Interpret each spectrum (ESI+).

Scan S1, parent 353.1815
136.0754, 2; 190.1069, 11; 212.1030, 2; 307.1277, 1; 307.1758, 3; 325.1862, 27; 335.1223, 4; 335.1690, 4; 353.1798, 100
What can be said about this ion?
Tentative composition C16H25N4O5+. Confidence 0.53. Eluted at 129 s.
Fragment ions: 353.1798 = C16H25N4O5+ (precursor); 325.1862 = C15H25N4O4+ (loss of CO); 307.1758 = C15H23N4O3+ (loss of CH2O2); 307.1277 = C15H19N2O5+ (loss of CH6N2); 212.1030 = C9H14N3O3+; 190.1069 = C8H16NO4+; 136.0754 = C8H10NO+

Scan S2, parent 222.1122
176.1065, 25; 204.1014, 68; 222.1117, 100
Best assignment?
Ion C12H16NO3+, likely [M+H]+ of C12H15NO3; structure open. Confidence 0.90. Eluted at 129 s.
Fragment ions: 222.1117 = C12H16NO3+ (precursor); 204.1014 = C12H14NO2+ (loss of H2O); 176.1065 = C11H14NO+ (loss of CH2O2)

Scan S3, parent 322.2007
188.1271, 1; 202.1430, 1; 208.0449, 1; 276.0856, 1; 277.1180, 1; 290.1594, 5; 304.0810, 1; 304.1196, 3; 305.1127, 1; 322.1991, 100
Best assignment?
Unknown. Eluted at 120 s.

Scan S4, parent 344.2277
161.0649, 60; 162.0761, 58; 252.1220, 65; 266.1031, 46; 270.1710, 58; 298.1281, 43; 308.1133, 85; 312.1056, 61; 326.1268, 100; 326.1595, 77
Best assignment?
Tentative composition C14H34NO8+. A better scan would help confirm this. Eluted at 157 s.

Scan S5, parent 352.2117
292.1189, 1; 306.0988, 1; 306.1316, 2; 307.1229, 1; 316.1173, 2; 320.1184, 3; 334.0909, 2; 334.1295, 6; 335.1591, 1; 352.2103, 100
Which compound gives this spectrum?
Tentative composition C19H30NO5+. The call may need more than this one scan. Eluted at 165 s.

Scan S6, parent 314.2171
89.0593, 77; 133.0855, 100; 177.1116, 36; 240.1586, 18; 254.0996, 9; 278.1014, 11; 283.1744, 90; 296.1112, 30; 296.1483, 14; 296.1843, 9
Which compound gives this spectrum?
Ion C13H32NO7+, likely [M+NH4]+ of C13H28O7; structure open. Confidence 0.81. Eluted at 158 s.
Fragment ions: 283.1744 = C12H27O7+ (loss of CH5N); 133.0855 = C6H13O3+; 89.0593 = C4H9O2+
Possible structures for C13H28O7 [M+NH4]+ (probability): hexaethylene glycol monomethyl ether, COCCOCCOCCOCCOCCOCCO 0.34; OCCCOCCOCCOCCOCCOCCO 0.07; not listed 0.59

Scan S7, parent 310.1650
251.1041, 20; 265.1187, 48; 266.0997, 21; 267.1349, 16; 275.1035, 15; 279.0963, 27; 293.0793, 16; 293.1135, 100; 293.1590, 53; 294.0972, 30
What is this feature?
Unassigned. Eluted at 95 s.

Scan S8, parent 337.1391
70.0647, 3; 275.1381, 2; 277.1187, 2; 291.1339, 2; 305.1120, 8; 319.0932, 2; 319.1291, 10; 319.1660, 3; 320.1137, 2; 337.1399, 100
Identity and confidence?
Tentative composition C16H21N2O6+. Eluted at 150 s.

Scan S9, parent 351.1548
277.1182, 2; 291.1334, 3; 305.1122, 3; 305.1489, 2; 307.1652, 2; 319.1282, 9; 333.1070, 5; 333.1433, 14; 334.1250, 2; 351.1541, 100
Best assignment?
Tentative composition C17H23N2O6+. Confidence 0.75. Eluted at 167 s.
Fragment ions: 351.1541 = C17H23N2O6+ (precursor); 333.1433 = C17H21N2O5+ (loss of H2O); 319.1282 = C16H19N2O5+ (loss of CH4O); 305.1489 = C16H21N2O4+ (loss of CH2O2); 305.1122 = C15H17N2O5+ (loss of C2H6O); 291.1334 = C15H19N2O4+ (loss of C2H4O2); 277.1182 = C14H17N2O4+ (loss of C3H6O2)

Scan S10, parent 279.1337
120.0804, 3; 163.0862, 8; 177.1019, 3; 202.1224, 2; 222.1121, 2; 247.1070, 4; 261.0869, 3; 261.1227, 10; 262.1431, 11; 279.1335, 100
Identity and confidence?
Tentative composition C14H19N2O4+. A better scan would help confirm this. Confidence 0.89. Eluted at 137 s.
Fragment ions: 279.1335 = C14H19N2O4+ (precursor); 261.1227 = C14H17N2O3+ (loss of H2O); 247.1070 = C13H15N2O3+ (loss of CH4O); 222.1121 = C12H16NO3+ (loss of C2H3NO); 202.1224 = C13H16NO+ (loss of CH3NO3); 177.1019 = C10H13N2O+; 163.0862 = C9H11N2O+; 120.0804 = C8H10N+

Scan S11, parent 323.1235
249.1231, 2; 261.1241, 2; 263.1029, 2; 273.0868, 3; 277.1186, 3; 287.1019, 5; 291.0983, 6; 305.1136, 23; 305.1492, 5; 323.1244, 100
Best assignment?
The ion is C15H19N2O6+. A better scan would help confirm this. Eluted at 141 s.

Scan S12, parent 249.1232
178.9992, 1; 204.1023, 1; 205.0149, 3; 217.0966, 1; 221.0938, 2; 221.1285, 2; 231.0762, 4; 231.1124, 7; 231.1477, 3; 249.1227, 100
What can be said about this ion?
The ion is C13H17N2O3+. Eluted at 131 s.

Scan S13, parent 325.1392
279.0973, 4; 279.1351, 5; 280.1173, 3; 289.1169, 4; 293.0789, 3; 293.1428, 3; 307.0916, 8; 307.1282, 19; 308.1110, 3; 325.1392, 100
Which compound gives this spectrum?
Ion C15H21N2O6+, likely [M+H]+ of C15H20N2O6; structure open. Confidence 0.77. Eluted at 105 s.
Fragment ions: 325.1392 = C15H21N2O6+ (precursor); 308.1110 = C15H18NO6+ (loss of NH3); 307.1282 = C15H19N2O5+ (loss of H2O); 289.1169 = C15H17N2O4+ (loss of 2 H2O); 280.1173 = C14H18NO5+ (loss of CH3NO); 279.0973 = C13H15N2O5+ (loss of C2H6O)

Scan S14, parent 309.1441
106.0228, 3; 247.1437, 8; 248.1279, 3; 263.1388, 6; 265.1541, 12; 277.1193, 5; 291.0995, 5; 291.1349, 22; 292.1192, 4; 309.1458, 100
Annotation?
Precursor loses CO2 to 265.1541, CH2O2 to 263.1388. Eluted at 160 s.

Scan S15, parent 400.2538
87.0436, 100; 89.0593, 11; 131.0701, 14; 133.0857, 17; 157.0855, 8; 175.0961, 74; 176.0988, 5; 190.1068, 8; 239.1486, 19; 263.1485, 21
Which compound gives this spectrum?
Ion C17H38NO9+, likely [M+NH4]+ of C17H34O9; structure open. Confidence 0.81. Eluted at 171 s.
Fragment ions: 239.1486 = C10H23O6+; 190.1068 = C8H16NO4+; 175.0961 = C8H15O4+; 157.0855 = C8H13O3+; 133.0857 = C6H13O3+; 131.0701 = C6H11O3+; 89.0593 = C4H9O2+; 87.0436 = C4H7O2+

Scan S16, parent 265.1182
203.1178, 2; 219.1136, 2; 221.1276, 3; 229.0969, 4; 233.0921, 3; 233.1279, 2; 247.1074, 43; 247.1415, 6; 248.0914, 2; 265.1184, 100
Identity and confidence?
Ion C13H17N2O4+, likely [M+H]+ of C13H16N2O4; structure open. Confidence 0.74. Eluted at 142 s.
Fragment ions: 265.1184 = C13H17N2O4+ (precursor); 248.0914 = C13H14NO4+ (loss of NH3); 247.1074 = C13H15N2O3+ (loss of H2O); 233.0921 = C12H13N2O3+ (loss of CH4O); 229.0969 = C13H13N2O2+ (loss of 2 H2O); 221.1276 = C12H17N2O2+ (loss of CO2); 203.1178 = C12H15N2O+ (loss of CH2O3)

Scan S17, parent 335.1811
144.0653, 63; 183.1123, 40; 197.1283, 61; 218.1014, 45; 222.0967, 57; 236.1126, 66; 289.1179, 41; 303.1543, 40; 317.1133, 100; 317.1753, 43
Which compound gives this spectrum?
Ion C14H27N2O7+, likely [M+H]+ of C14H26N2O7; structure open. Class: Carboxylic acids and derivatives. A better scan would help confirm this. Confidence 0.91. Eluted at 107 s.
Fragment ions: 303.1543 = C13H23N2O6+ (loss of CH4O); 236.1126 = C9H18NO6+ (loss of C5H9NO); 222.0967 = C8H16NO6+; 218.1014 = C9H16NO5+; 197.1283 = C10H17N2O2+; 183.1123 = C9H15N2O2+; 144.0653 = C6H10NO3+

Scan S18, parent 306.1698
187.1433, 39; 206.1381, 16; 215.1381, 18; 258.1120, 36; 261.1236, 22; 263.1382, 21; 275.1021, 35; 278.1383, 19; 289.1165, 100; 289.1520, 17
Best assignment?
Tentative composition C17H24NO4+. A better scan would help confirm this. Much of the strong signal is not assigned to this ion. Eluted at 119 s.

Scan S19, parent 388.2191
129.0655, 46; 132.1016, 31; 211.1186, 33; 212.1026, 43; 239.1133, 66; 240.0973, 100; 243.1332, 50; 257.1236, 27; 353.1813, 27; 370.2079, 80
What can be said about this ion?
Tentatively Gln-Gln-Ile, CCC(C)C(NC(=O)C(CCC(N)=O)NC(=O)C(N)CCC(N)=O)C(=O)O or a related isomer (C16H29N5O6, [M+H]+). Confidence 0.51. Eluted at 106 s.
Fragment ions: 370.2079 = C16H28N5O5+ (loss of H2O); 353.1813 = C16H25N4O5+ (loss of H2O + NH3); 257.1236 = C10H17N4O4+; 243.1332 = C11H19N2O4+; 240.0973 = C10H14N3O4+; 239.1133 = C10H15N4O3+; 212.1026 = C9H14N3O3+; 211.1186 = C9H15N4O2+; 132.1016 = C6H14NO2+; 129.0655 = C5H9N2O2+
Possible structures for C16H29N5O6 [M+H]+ (probability): Gln-Gln-Leu, CC(C)CC(NC(=O)C(CCC(N)=O)NC(=O)C(N)CCC(N)=O)C(=O)O 0.28; Gln-Gln-Ile, CCC(C)C(NC(=O)C(CCC(N)=O)NC(=O)C(N)CCC(N)=O)C(=O)O 0.15; not listed 0.57

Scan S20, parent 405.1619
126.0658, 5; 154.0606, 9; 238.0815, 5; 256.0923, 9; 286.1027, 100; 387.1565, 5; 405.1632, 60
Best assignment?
Small ions: 154.0606 C6H8N3O2+. Tentative formulas, best first: C15H25N4O9+ (score 0.09, explains 75%). Eluted at 157 s.

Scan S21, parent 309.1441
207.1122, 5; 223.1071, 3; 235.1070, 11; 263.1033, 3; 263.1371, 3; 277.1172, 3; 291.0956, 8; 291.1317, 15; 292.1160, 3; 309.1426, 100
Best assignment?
The ion is C15H21N2O5+. Confidence 1.00. Eluted at 134 s.
Fragment ions: 309.1426 = C15H21N2O5+ (precursor); 292.1160 = C15H18NO5+ (loss of NH3); 277.1172 = C14H17N2O4+ (loss of CH4O); 263.1371 = C14H19N2O3+ (loss of CH2O2); 235.1070 = C12H15N2O3+ (loss of C3H6O2); 223.1071 = C11H15N2O3+ (loss of C4H6O2); 207.1122 = C11H15N2O2+

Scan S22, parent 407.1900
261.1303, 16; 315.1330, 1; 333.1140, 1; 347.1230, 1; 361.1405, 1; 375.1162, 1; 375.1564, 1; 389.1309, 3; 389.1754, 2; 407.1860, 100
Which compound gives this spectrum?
Tentative composition C16H32NaO10+. A better scan would help confirm this. Confidence 0.74. Eluted at 164 s.
Fragment ions: 407.1860 = C16H32NaO10+ (precursor); 333.1140 = C12H22NaO9+ (loss of C4H10O); 261.1303 = C10H22NaO6+

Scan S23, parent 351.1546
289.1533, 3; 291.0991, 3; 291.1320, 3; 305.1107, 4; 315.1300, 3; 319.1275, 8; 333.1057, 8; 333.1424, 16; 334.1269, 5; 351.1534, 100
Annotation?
Tentative composition C17H23N2O6+. Confidence 0.75. Eluted at 145 s.
Fragment ions: 351.1534 = C17H23N2O6+ (precursor); 334.1269 = C17H20NO6+ (loss of NH3); 333.1424 = C17H21N2O5+ (loss of H2O); 319.1275 = C16H19N2O5+ (loss of CH4O); 291.1320 = C15H19N2O4+ (loss of C2H4O2); 289.1533 = C16H21N2O3+ (loss of CH2O3)

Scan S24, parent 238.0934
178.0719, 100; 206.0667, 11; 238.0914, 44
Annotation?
Tentative composition C9H12N5O3+. Confidence 0.67. Eluted at 114 s.
Fragment ions: 238.0914 = C9H12N5O3+ (precursor); 206.0667 = C8H8N5O2+ (loss of CH4O); 178.0719 = C7H8N5O+ (loss of C2H4O2)
Possible structures for C9H11N5O3 [M+H]+ (probability): COC(=O)C(C)Nc1nc2nc[nH]c2c(=O)[nH]1 (in silico) 0.14; not listed 0.86

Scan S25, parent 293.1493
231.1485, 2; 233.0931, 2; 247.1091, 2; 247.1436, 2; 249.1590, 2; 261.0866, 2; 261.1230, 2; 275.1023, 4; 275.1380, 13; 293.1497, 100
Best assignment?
[M+H]+ of C15H20N2O4; best candidate, uncertain: Epiderstatin, CC1CC(C)C(O)=NC1=CC(=O)CC1CC(=O)N=C(O)C1. Confidence 0.55. Eluted at 147 s.
Fragment ions: 293.1497 = C15H21N2O4+ (precursor); 275.1380 = C15H19N2O3+ (loss of H2O); 261.1230 = C14H17N2O3+ (loss of CH4O); 249.1590 = C14H21N2O2+ (loss of CO2); 247.1436 = C14H19N2O2+ (loss of CH2O2); 231.1485 = C14H19N2O+ (loss of CH2O3)
Possible structures for C15H20N2O4 [M+H]+ (probability): Epiderstatin, CC1CC(C)C(O)=NC1=CC(=O)CC1CC(=O)N=C(O)C1 0.55; CC1(C)CC(=N)C(=C(O)CC2CC(=O)NC(=O)C2)C(=O)C1 0.03; not listed 0.42

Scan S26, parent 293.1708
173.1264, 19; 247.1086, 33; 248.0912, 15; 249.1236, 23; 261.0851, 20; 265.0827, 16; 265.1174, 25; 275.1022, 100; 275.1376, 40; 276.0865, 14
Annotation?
The ion is C12H25N2O6+. A better scan would help confirm this. Eluted at 102 s.

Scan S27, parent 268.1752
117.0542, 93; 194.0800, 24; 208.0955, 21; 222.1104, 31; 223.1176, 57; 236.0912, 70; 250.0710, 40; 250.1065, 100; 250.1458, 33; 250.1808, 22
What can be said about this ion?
The ion is C11H26NO6+. A better scan would help confirm this. Eluted at 154 s.

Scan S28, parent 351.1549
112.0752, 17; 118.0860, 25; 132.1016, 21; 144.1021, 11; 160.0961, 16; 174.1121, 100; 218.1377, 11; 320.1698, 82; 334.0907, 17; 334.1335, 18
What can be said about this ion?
Small ions: 174.1121 C8H16NO3+, 160.0961 C7H14NO3+, 132.1016 C6H14NO2+, 118.0860 C5H12NO2+, 112.0752 C6H10NO+. Eluted at 104 s.

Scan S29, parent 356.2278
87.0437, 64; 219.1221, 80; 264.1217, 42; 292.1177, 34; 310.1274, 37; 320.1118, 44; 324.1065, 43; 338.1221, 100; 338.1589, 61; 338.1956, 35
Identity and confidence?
Tentative composition C15H34NO8+. Another ion of the same compound would help confirm this. Eluted at 152 s.

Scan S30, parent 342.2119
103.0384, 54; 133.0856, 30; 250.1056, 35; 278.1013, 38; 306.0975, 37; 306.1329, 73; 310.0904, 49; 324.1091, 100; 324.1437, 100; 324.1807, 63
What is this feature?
Tentative composition C14H32NO8+. Eluted at 161 s.

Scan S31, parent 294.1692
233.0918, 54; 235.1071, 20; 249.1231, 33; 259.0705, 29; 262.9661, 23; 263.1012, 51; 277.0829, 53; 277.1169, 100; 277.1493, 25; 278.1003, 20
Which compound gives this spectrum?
Reads as metal adduct ion. Confidence 0.71. Eluted at 135 s.

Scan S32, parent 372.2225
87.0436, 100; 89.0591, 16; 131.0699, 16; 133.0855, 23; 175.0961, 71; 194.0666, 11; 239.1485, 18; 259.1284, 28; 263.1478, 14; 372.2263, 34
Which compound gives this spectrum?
Ion C15H34NO9+, likely [M+NH4]+ of C15H30O9; structure open. Confidence 0.83. Eluted at 172 s.
Fragment ions: 263.1478 = C12H23O6+; 239.1485 = C10H23O6+; 175.0961 = C8H15O4+; 133.0855 = C6H13O3+; 131.0699 = C6H11O3+; 89.0591 = C4H9O2+; 87.0436 = C4H7O2+
Possible structures for C15H30O9 [M+NH4]+ (probability): O=C(O)CCOCCOCCOCCOCCOCCOCCO 0.33; not listed 0.67

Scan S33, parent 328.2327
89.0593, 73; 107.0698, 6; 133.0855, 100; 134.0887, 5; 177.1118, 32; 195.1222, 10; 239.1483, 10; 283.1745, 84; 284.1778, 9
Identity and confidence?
Ion C14H34NO7+, likely [M+NH4]+ of C14H30O7; structure open. Class: Organooxygen compounds. Confidence 0.90. Eluted at 155 s.
Fragment ions: 283.1745 = C12H27O7+ (loss of C2H7N); 239.1483 = C10H23O6+ (loss of C4H11NO); 195.1222 = C8H19O5+; 177.1118 = C8H17O4+; 133.0855 = C6H13O3+; 107.0698 = C4H11O3+; 89.0593 = C4H9O2+
Possible structures for C14H30O7 [M+NH4]+ (probability): CCOCCOCCOCCOCCOCCOCCO 0.61; not listed 0.39

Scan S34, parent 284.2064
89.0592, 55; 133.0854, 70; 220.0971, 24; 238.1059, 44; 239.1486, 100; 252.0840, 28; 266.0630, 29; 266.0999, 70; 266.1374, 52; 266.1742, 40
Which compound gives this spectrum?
The ion is C12H30NO6+. A better scan would help confirm this. Eluted at 138 s.

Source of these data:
Source given for the study: environmental samples
MS platform: LTQ Orbitrap Elite
Site: Border Field
Method: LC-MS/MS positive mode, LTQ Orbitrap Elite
Material: seawater or river water
Setting: surf zone
Extract: PPL solid-phase extraction
Latitude and longitude as deposited: 32.54 N, 117.13 W
Study: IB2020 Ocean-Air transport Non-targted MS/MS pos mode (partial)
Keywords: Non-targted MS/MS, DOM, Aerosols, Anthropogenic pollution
